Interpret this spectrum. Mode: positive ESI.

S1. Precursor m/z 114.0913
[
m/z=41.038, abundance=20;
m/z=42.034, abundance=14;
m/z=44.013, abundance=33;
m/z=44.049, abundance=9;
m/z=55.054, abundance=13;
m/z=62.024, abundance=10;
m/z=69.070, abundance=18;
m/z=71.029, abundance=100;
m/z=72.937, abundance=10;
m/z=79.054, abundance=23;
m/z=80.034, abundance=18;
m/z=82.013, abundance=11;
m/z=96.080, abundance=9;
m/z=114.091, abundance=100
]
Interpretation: The ion is C6H12NO+. The spectrum may be mixed. RT 370 s. Collision energy 35.

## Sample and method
Organism or sample type: Homo sapiens
MS platform: Thermo Orbitrap Fusion Lumos Tribrid
Sample: clinical group: leukemia, short-term responder to CD19 CAR T therapy; material: bone marrow serum; treatment: CD19 CAR T cell therapy; time: day 28 after CAR T infusion; method: reversed-phase positive; sample source: Bone marrow serum
Project: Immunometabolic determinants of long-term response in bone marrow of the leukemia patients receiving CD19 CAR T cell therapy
